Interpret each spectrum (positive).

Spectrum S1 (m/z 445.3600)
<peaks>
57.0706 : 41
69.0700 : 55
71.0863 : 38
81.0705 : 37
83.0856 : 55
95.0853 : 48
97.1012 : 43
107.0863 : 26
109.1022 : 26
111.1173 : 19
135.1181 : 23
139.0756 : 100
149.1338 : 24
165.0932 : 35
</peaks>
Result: Low-mass fragments fit 111.1173 C8H15+, 109.1022 C8H13+, 107.0863 C8H11+, 97.1012 C7H13+, 95.0853 C7H11+, 83.0856 C6H11+, 81.0705 C6H9+, 71.0863 C5H11+, 69.0700 C5H9+, 57.0706 C4H9+. Formula: undetermined. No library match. Elutes at 379 s.

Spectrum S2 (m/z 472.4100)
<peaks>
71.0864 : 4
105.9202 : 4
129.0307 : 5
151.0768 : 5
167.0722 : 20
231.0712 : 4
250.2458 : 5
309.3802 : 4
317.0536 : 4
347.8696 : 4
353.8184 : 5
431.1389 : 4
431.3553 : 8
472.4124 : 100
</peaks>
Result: Tentative composition C29H55NNaO2+. Another ion of the same compound would help confirm this. Elutes at 378 s.

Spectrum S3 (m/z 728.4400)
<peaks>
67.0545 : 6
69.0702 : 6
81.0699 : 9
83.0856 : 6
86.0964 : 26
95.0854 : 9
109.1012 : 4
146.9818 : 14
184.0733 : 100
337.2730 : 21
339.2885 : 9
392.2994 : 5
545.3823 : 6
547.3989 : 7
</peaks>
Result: Low-mass fragments fit 95.0854 C7H11+, 86.0964 C5H12N+, 83.0856 C6H11+, 81.0699 C6H9+, 69.0702 C5H9+, 67.0545 C5H7+. Formula: undetermined. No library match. Elutes at 329 s.

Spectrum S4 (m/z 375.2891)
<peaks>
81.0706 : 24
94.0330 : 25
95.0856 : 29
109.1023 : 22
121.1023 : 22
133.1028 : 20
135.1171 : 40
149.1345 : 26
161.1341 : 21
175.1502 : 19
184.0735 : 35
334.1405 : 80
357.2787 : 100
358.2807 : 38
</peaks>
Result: Losses from the precursor: H2O to 357.2787. Low-mass fragments fit 135.1171 C10H15+, 109.1023 C8H13+, 95.0856 C7H11+, 81.0706 C6H9+. Formula: undetermined. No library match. Elutes at 294 s.

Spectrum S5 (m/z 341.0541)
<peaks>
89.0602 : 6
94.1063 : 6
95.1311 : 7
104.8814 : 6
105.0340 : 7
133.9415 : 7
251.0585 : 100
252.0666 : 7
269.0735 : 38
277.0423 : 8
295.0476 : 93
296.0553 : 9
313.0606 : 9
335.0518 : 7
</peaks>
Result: Losses from the precursor: CH2O2 to 295.0476. Low-mass fragments fit 89.0602 C4H9O2+. Formula: undetermined. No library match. Elutes at 147 s.

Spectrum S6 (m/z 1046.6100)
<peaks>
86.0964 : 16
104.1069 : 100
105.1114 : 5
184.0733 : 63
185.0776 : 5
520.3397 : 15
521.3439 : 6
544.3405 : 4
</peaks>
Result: Low-mass fragments fit 104.1069 C5H14NO+, 86.0964 C5H12N+. Commonly read as 104.1069 (choline), though other structures fit. Formula: undetermined. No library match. Elutes at 303 s.

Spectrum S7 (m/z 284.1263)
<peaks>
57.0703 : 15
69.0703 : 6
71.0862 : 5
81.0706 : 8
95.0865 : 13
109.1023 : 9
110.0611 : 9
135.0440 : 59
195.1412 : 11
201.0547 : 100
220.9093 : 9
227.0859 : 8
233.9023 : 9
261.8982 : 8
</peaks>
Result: Low-mass fragments fit 110.0611 C6H8NO+, 109.1023 C8H13+, 95.0865 C7H11+, 81.0706 C6H9+, 71.0862 C5H11+, 69.0703 C5H9+, 57.0703 C4H9+. Candidate ion formulas, none certain: C17H18NO3+ (score 0.24, explains 65%). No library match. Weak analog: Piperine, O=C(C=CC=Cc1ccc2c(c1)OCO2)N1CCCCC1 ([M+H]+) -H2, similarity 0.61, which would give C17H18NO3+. Elutes at 289 s.

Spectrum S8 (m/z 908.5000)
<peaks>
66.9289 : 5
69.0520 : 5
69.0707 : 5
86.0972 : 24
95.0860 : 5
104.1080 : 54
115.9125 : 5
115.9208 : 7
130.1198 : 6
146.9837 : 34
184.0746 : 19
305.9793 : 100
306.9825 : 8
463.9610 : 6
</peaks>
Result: Low-mass fragments fit 104.1080 C5H14NO+, 95.0860 C7H11+, 86.0972 C5H12N+, 69.0707 C5H9+. Commonly read as 104.1080 (choline), though other structures fit. Formula: undetermined. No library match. Elutes at 374 s.

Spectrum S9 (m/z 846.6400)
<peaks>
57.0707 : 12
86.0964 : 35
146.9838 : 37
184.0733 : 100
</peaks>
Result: Low-mass fragments fit 86.0964 C5H12N+, 57.0707 C4H9+. Formula: undetermined. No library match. Elutes at 427 s.

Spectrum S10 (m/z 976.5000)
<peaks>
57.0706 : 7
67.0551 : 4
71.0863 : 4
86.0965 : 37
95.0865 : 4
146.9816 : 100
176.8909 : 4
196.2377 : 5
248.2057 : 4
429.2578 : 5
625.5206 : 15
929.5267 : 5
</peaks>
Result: Low-mass fragments fit 86.0965 C5H12N+, 57.0706 C4H9+. Commonly read as 86.0965 (leucine or isoleucine immonium), though other structures fit. Formula: undetermined. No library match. Elutes at 374 s.

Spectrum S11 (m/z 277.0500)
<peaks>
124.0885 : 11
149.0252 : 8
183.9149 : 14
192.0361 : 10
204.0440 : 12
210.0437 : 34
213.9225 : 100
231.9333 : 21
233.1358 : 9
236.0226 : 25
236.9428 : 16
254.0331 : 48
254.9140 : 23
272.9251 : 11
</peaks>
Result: Formula: undetermined. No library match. Elutes at 83 s.

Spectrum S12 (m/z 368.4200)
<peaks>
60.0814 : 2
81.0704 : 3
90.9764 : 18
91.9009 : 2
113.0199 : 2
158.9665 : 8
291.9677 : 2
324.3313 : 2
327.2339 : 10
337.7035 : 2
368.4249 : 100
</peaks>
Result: Low-mass fragments fit 81.0704 C6H9+, 60.0814 C3H10N+. Formula: undetermined. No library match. Elutes at 384 s.

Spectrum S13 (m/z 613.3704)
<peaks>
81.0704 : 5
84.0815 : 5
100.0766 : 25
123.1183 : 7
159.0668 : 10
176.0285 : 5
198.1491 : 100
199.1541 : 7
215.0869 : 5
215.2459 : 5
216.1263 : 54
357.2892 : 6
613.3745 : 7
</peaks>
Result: Low-mass fragments fit 100.0766 C5H10NO+, 81.0704 C6H9+. Formula: undetermined. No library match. Elutes at 155 s.

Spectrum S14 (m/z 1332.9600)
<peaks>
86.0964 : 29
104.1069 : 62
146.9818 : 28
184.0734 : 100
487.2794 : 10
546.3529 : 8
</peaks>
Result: Low-mass fragments fit 104.1069 C5H14NO+, 86.0964 C5H12N+. Commonly read as 104.1069 (choline), though other structures fit. Formula: undetermined. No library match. Elutes at 320 s.

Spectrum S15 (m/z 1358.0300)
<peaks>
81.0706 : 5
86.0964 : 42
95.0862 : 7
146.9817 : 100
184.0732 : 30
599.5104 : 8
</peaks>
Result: Low-mass fragments fit 95.0862 C7H11+, 86.0964 C5H12N+, 81.0706 C6H9+. Formula: undetermined. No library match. Elutes at 350 s.

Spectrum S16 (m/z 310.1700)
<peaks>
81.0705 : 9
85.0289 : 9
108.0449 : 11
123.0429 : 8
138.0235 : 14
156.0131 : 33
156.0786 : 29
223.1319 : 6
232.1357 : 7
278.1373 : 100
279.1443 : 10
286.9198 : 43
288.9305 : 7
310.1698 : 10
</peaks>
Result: Low-mass fragments fit 108.0449 C6H6NO+, 85.0289 C4H5O2+, 81.0705 C6H9+. Formula: undetermined. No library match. Elutes at 206 s.

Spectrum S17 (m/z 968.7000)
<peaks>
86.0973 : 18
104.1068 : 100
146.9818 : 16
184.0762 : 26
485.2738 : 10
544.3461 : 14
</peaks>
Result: Low-mass fragments fit 104.1068 C5H14NO+, 86.0973 C5H12N+. Commonly read as 104.1068 (choline), though other structures fit. Formula: undetermined. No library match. Elutes at 312 s.

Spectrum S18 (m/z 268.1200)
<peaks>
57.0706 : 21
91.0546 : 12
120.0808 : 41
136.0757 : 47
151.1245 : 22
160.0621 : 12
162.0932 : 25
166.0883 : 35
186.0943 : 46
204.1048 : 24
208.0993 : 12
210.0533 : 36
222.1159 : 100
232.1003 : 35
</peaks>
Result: Losses from the precursor: 2 H2O to 232.1003, CH2O2 to 222.1159, C2H4O2 to 208.0993, CH2O2 + H2O to 204.1048. Low-mass fragments fit 120.0808 C8H10N+, 91.0546 C7H7+, 57.0706 C4H9+. Commonly read as 120.0808 (phenylalanine immonium), though other structures fit. Formula: undetermined. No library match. Elutes at 31 s.

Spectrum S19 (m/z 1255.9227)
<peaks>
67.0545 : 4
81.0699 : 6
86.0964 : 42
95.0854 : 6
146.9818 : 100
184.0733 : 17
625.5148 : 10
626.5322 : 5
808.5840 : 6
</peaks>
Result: Low-mass fragments fit 95.0854 C7H11+, 86.0964 C5H12N+, 81.0699 C6H9+. Formula: undetermined. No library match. Elutes at 338 s.

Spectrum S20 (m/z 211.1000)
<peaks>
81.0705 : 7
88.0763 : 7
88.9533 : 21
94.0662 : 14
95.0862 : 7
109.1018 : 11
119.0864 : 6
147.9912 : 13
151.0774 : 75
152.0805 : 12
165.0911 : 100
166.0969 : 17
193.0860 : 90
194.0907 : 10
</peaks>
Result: Low-mass fragments fit 119.0864 C9H11+, 109.1018 C8H13+, 95.0862 C7H11+, 94.0662 C6H8N+, 81.0705 C6H9+. Formula: undetermined. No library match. Elutes at 236 s.

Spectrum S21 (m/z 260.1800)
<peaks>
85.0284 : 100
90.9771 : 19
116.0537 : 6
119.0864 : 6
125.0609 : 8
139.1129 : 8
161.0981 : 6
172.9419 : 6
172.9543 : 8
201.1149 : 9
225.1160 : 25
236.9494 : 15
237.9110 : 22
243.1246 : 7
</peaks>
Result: Formula: undetermined. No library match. Elutes at 124 s.

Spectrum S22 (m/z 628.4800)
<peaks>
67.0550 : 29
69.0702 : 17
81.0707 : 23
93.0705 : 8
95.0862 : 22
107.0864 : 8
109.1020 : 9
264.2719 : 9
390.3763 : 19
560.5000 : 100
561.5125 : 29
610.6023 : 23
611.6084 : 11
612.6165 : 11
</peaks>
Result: Low-mass fragments fit 109.1020 C8H13+, 107.0864 C8H11+, 95.0862 C7H11+, 93.0705 C7H9+, 81.0707 C6H9+, 69.0702 C5H9+, 67.0550 C5H7+. Formula: undetermined. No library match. Elutes at 419 s.

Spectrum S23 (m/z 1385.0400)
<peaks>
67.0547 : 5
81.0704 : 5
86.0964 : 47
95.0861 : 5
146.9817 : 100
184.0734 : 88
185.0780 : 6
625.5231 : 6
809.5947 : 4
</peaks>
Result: Low-mass fragments fit 86.0964 C5H12N+, 81.0704 C6H9+, 67.0547 C5H7+. Formula: undetermined. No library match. Elutes at 363 s.

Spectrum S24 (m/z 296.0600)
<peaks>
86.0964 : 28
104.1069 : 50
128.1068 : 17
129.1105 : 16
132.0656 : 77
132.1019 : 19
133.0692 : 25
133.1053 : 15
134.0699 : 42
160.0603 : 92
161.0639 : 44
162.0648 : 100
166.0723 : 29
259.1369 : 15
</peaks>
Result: Low-mass fragments fit 132.0656 C5H10NO3+, 86.0964 C5H12N+. Commonly read as 86.0964 (leucine or isoleucine immonium), though other structures fit. Formula: undetermined. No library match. Elutes at 26 s.

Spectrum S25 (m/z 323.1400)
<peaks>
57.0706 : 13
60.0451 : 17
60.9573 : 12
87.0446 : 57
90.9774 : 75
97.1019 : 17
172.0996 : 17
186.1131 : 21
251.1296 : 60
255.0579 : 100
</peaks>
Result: Low-mass fragments fit 97.1019 C7H13+, 87.0446 C4H7O2+, 60.0451 C2H6NO+, 57.0706 C4H9+. Formula: undetermined. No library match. Elutes at 455 s.

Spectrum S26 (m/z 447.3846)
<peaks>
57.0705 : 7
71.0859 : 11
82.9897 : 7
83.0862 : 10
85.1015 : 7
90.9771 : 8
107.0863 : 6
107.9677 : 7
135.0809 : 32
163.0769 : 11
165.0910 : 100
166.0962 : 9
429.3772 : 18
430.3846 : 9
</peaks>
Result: Tentative composition C29H51O3+. Another ion of the same compound would help confirm this. Confidence 0.54. Elutes at 399 s.
Fragment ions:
165.0910: C10H13O2+
135.0809: C9H11O+
107.0863: C8H11+
85.1015: C6H13+
83.0862: C6H11+
71.0859: C5H11+
57.0705: C4H9+

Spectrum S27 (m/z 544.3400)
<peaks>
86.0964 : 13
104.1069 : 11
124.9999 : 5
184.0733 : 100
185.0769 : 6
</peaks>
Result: Likely the lipid LPC 20:4 (C28H50NO7P, [M+H]+). Confidence 0.88. Elutes at 463 s.
Fragment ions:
184.0733: C5H15NO4P+
124.9999: C2H6O4P+
104.1069: C5H14NO+
86.0964: C5H12N+

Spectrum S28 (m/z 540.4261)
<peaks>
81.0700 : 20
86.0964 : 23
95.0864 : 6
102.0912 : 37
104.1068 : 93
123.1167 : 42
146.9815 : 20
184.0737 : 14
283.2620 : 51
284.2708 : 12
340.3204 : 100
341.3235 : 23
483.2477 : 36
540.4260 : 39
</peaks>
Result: Tentative composition C31H58NO6+. Confidence 0.80. Elutes at 315 s.
Fragment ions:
540.4260: C31H58NO6+ precursor
340.3204: C21H42NO2+
283.2620: C18H35O2+
184.0737: C9H12O4+•
123.1167: C9H15+
104.1068: C5H14NO+
102.0912: C5H12NO+
95.0864: C7H11+
86.0964: C5H12N+
81.0700: C6H9+

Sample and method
Organism or sample type: Homo sapiens
MS platform: Q Exactive
Preparation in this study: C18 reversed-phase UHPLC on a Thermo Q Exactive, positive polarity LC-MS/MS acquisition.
Material: blood plasma
Method: C18 RP-UHPLC, positive mode, Q Exactive
Title: ONR HumanStudy
MassIVE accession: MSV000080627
